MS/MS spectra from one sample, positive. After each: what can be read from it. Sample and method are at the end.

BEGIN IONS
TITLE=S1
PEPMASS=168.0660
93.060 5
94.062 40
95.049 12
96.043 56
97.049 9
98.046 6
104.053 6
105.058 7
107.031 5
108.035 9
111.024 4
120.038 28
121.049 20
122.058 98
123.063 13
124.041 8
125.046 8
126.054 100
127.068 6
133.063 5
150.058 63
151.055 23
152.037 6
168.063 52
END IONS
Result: Tentative composition C8H10NO3+. Confidence 0.53. RT = 725 s.
Peak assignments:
  m/z 95.049 C6H7O+
  m/z 96.043 C5H6NO+
  m/z 122.058 C7H8NO+
  m/z 126.054 C6H8NO2+
  m/z 168.063 C8H10NO3+ (precursor)

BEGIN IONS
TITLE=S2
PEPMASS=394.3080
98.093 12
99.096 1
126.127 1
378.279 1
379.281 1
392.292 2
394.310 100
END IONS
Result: Ion C27H40NO+, likely [M+H]+ of C27H39NO; structure open. RT = 749 s

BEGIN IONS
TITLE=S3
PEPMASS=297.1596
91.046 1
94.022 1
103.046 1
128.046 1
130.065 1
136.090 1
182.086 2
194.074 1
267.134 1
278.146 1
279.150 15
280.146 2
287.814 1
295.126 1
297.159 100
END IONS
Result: Tentative composition C18H21N2O2+. Confidence 0.63. RT = 575 s.
Peak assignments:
  m/z 130.065 C9H8N+
  m/z 279.150 C18H19N2O+
  m/z 297.159 C18H21N2O2+ (precursor)

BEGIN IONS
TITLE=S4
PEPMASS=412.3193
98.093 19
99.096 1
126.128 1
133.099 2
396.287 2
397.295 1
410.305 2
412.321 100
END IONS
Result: The ion is C27H42NO2+. RT = 670 s

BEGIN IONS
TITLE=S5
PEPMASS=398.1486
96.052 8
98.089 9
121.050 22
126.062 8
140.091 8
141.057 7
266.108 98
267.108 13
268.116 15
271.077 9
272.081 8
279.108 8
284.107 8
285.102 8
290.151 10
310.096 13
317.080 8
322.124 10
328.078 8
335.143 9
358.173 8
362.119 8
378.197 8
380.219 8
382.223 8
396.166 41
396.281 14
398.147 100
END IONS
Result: Losses from the precursor: C5H8O4 to 266.108. By mass alone: 140.091 C5H10N5+. RT = 600 s

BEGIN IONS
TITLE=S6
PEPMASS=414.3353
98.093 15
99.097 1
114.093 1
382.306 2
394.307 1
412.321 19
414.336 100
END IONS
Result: Ion C27H44NO2+, likely [M+H]+ of C27H43NO2; structure open. RT = 652 s

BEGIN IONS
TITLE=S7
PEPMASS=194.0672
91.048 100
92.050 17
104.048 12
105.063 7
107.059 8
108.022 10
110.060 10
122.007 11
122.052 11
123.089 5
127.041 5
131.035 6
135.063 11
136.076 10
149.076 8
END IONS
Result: Not annotated. RT = 554 s

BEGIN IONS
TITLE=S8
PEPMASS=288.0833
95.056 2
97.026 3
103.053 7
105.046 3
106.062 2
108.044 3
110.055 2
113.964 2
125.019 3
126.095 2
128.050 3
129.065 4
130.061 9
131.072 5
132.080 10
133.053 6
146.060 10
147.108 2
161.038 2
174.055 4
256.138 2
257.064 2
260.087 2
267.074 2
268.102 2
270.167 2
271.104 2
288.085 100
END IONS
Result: Likely 2-(2,4-difluorophenoxy)-1-methylindole-3-carbaldehyde, Cn1c(Oc2ccc(F)cc2F)c(C=O)c2ccccc21 (C16H11F2NO2, [M+H]+). RT = 654 s

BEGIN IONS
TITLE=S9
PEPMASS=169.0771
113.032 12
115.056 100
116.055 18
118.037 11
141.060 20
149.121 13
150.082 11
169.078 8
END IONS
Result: Ion C11H9N2+, likely [M+H]+ of C11H8N2; structure open. This scan alone may not settle the call. Confidence 0.74. RT = 669 s.
Structure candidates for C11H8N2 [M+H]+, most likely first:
  24% Norharman, c1ccc2c(c1)[nH]c1cnccc12
  4% Carboline, c1ccc2c(c1)[nH]c1ncccc12
  72% none of these
Peak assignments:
  m/z 115.056 C9H7+

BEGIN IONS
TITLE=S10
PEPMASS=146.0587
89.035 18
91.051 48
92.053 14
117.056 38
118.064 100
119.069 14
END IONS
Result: The ion is C9H8NO+. This scan alone may not settle the call. Confidence 0.93. RT = 591 s.
Peak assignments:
  m/z 118.064 C8H8N+

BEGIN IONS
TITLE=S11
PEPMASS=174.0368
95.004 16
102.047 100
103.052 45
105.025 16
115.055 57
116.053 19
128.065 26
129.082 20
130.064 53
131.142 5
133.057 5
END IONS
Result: Ranked ion formulas (unconfirmed): C10H8NS+ (score 0.91, explains 53%). If C10H8NS+: assigned ions: 130.064 C9H8N+, 115.055 C9H7+. RT = 668 s

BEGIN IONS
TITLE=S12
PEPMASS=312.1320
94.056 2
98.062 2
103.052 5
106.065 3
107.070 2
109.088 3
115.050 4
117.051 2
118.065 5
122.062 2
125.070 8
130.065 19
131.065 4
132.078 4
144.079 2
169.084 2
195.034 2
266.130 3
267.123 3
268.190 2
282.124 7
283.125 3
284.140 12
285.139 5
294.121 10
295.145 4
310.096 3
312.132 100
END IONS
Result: Losses from the precursor: H2O to 294.121. Ranked ion formulas (unconfirmed): C17H18N3O3+ (score 0.43, explains 73%). RT = 727 s

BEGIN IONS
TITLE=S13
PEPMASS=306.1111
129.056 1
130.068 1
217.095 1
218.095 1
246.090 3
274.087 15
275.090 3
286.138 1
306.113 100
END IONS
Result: Tentative composition C19H16NO3+. Confidence 0.51. RT = 665 s.
Peak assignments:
  m/z 218.095 C16H12N+
  m/z 246.090 C17H12NO+
  m/z 274.087 C18H12NO2+
  m/z 306.113 C19H16NO3+ (precursor)

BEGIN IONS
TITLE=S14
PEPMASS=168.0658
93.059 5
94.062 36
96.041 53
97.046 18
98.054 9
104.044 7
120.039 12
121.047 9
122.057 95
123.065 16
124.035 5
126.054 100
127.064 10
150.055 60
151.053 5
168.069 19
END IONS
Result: Tentative composition C8H10NO3+. RT = 721 s

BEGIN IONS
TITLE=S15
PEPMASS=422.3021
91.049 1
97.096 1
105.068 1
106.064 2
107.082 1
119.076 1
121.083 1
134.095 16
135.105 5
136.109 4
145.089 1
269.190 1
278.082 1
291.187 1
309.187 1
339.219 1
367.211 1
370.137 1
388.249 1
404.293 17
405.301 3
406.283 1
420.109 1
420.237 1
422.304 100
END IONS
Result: Ranked ion formulas (unconfirmed): C23H40N3O4+ (score 0.60, explains 76%). Top candidate: [M+H]+ of C23H39N3O4. If C23H40N3O4+: fragment formulas: 404.293 C23H38N3O3+, 291.187 C20H23N2+, 136.109 C4H14N3O2+, 134.095 C9H12N+, 107.082 C3H11N2O2+, 106.064 C7H8N+, 105.068 C8H9+, 91.049 C2H7N2O2+. RT = 754 s

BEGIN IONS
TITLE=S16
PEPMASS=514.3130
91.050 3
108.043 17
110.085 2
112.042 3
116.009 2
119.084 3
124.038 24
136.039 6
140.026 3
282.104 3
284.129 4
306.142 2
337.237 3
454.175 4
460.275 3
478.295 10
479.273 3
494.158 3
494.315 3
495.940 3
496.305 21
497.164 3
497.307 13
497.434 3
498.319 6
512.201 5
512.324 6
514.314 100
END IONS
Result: Losses from the precursor: H2O + NH3 to 479.273, 3 H2O to 460.275. Ranked ion formulas (unconfirmed): C30H44NO6+ (score 0.72, explains 72%). If C30H44NO6+: assigned ions: 496.305 C30H42NO5+, 479.273 C30H39O5+, 478.295 C30H40NO4+, 337.237 C20H33O4+, 284.129 C17H18NO3+, 136.039 C7H6NO2+, 124.038 C6H6NO2+, 119.084 C9H11+, 108.043 C6H6NO+. RT = 750 s

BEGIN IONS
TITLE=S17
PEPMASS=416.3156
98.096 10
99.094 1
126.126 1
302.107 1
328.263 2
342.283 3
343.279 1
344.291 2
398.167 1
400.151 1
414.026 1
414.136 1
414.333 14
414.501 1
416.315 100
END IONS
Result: By mass alone: 126.126 C8H16N+, 98.096 C6H12N+. RT = 617 s

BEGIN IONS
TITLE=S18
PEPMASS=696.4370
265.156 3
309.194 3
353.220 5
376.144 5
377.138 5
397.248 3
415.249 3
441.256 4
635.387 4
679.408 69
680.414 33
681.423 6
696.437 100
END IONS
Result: Tentatively HO-PEG15-OH, OCCOCCOCCOCCOCCOCCOCCOCCOCCOCCOCCOCCOCCOCCOCCO (C30H62O16, [M+NH4]+). Confidence 0.54. RT = 543 s.
Structure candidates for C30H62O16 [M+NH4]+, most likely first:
  54% HO-PEG15-OH, OCCOCCOCCOCCOCCOCCOCCOCCOCCOCCOCCOCCOCCOCCOCCO
  46% none of these
Peak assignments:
  m/z 265.156 C19H21O+
  m/z 376.144 C12H26NO12+
  m/z 415.249 C18H39O10+
  m/z 635.387 C28H59O15+
  m/z 679.408 C30H63O16+
  m/z 696.437 C30H66NO16+ (precursor)

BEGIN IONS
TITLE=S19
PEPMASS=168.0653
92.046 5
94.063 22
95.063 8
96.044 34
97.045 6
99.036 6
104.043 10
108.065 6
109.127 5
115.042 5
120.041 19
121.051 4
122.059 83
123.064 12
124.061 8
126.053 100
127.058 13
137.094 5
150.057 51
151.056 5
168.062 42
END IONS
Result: Tentative composition C8H10NO3+. Confidence 0.53. RT = 719 s.
Peak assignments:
  m/z 94.063 C6H8N+
  m/z 96.044 C5H6NO+
  m/z 122.059 C7H8NO+
  m/z 126.053 C6H8NO2+

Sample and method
Organism or sample type: Bacteria (unidentified marine isolate)
Mass spectrometer: micrOTOF-Q II
Extract: ethyl acetate
Medium: A1 liquid medium
Insecticidal activity class: C
Material: bacterial culture extract
Method: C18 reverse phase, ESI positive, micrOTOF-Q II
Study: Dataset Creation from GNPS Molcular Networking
